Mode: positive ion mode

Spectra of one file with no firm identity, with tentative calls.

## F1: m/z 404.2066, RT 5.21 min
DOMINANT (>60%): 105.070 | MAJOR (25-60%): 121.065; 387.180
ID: C22H30NO6+; most likely C22H26O6 as [M+NH4]+. No structure assigned. Confidence 0.95.
Peaks:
- 105.070 C8H9+
- 121.065 C8H9O+
- 387.180 C22H27O6+ loss of NH3
Structure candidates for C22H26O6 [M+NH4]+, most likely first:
- Cc1ccc(C2OC3COC(c4ccc(C)cc4)OC3C(C(O)CO)O2)cc1, p=0.35
- Cc1ccc(C2OCC(C3OC(c4ccc(C)cc4)OC3C(O)CO)O2)cc1, p=0.05
- Cc1ccc(C2OCC(C(O)C(O)C3COC(c4ccc(C)cc4)O3)O2)cc1, p=0.04
- CC1(c2ccccc2)OC2COC(C)(c3ccccc3)OC2C(C(O)CO)O1, p=0.04
- other, p=0.52

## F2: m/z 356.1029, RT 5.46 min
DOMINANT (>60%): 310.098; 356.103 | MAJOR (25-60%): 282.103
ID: C21H14N3O3+; most likely C21H13N3O3 as [M+H]+. No structure assigned. Confidence 0.87.
Peaks:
- 282.103 C19H12N3+ loss of C2H2O3
- 310.098 C20H12N3O+ loss of CH2O2
- 356.103 C21H14N3O3+ precursor

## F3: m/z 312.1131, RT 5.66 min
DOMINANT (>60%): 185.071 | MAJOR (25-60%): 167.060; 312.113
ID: C20H14N3O+; most likely C20H13N3O as [M+H]+. No structure assigned. Confidence 0.83.
Peaks:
- 167.060 C11H7N2+ loss of C9H7NO
- 185.071 C11H9N2O+ loss of C9H5N
- 312.113 C20H14N3O+ precursor

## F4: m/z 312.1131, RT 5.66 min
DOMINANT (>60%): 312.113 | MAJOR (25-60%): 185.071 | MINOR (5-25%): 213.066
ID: C20H14N3O+; most likely C20H13N3O as [M+H]+. No structure assigned. Confidence 0.99.
Peaks:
- 185.071 C11H9N2O+ loss of C9H5N
- 312.113 C20H14N3O+ precursor
Structure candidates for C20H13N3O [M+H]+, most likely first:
- (1H-Indol-3-yl)(9H-pyrido[3,4-b]indol-1-yl)methanone, O=C(c1c[nH]c2ccccc12)c1nccc2c1[nH]c1ccccc12, p=0.16
- Marinoquinoline F, O=C(c1c[nH]c2ccccc12)c1nc2ccccc2c2cc[nH]c12, p=0.10
- other, p=0.74

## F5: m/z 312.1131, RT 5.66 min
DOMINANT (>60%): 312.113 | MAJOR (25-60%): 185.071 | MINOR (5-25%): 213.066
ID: C20H14N3O+; most likely C20H13N3O as [M+H]+. No structure assigned. Confidence 0.99.
Peaks:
- 185.071 C11H9N2O+ loss of C9H5N
- 312.113 C20H14N3O+ precursor
Structure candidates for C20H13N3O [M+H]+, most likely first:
- (1H-Indol-3-yl)(9H-pyrido[3,4-b]indol-1-yl)methanone, O=C(c1c[nH]c2ccccc12)c1nccc2c1[nH]c1ccccc12, p=0.16
- Marinoquinoline F, O=C(c1c[nH]c2ccccc12)c1nc2ccccc2c2cc[nH]c12, p=0.10
- other, p=0.74

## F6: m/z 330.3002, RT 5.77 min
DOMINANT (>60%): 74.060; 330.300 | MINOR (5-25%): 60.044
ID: The ion is C19H40NO3+. Confidence 0.99.
Peaks:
- 60.044 C2H6NO+
- 74.060 C3H8NO+
- 330.300 C19H40NO3+ precursor

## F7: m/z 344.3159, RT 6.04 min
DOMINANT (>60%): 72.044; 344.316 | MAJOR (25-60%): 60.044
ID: The ion is C20H42NO3+. Confidence 0.98.
Peaks:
- 60.044 C2H6NO+
- 72.044 C3H6NO+
- 344.316 C20H42NO3+ precursor

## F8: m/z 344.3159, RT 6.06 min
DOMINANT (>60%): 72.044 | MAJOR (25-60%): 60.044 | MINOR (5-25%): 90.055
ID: The ion is C20H42NO3+. Confidence 0.98.
Peaks:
- 60.044 C2H6NO+
- 72.044 C3H6NO+
- 90.055 C3H8NO2+

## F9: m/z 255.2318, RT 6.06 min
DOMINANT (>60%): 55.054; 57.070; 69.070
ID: C16H31O2+; most likely C16H30O2 as [M+H]+. No structure assigned. Confidence 0.79.
Peaks:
- 55.054 C4H7+
- 57.070 C4H9+ loss of C12H22O2
- 69.070 C5H9+ loss of C11H22O2

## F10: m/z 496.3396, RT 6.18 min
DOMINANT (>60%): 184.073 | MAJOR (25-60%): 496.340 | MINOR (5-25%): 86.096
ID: The ion is C24H51NO7P+. Confidence 1.00.
Peaks:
- 86.096 C5H12N+
- 184.073 C5H15NO4P+
- 496.340 C24H51NO7P+ precursor

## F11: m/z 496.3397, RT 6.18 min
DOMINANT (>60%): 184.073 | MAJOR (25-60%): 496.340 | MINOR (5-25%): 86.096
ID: The ion is C24H51NO7P+. Confidence 1.00.
Peaks:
- 86.096 C5H12N+
- 184.073 C5H15NO4P+
- 496.340 C24H51NO7P+ precursor

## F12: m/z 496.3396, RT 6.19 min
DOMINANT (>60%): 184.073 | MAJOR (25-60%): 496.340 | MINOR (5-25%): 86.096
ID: The ion is C24H51NO7P+. Confidence 1.00.
Peaks:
- 86.096 C5H12N+
- 184.073 C5H15NO4P+
- 496.340 C24H51NO7P+ precursor

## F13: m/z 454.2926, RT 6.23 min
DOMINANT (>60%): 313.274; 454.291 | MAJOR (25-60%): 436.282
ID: Likely the lipid LPE 16:0 (C21H44NO7P, [M+H]+). This scan alone may not settle the call. Confidence 0.82.
Peaks:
- 313.274 C19H37O3+ loss of C2H8NO4P
- 436.282 C21H43NO6P+ loss of H2O
- 454.291 C21H45NO7P+ precursor

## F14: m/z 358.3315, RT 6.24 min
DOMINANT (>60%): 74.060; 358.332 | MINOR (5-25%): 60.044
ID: The ion is C21H44NO3+. Confidence 0.99.
Peaks:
- 60.044 C2H6NO+
- 74.060 C3H8NO+
- 358.332 C21H44NO3+ precursor

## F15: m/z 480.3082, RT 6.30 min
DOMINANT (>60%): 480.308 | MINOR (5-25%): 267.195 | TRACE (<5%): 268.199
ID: The ion is C23H47NO7P+. Class: Glycerophospholipids. This scan alone may not settle the call. Confidence 0.98.
Peaks:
- 267.195 C16H27O3+
- 480.308 C23H47NO7P+ precursor
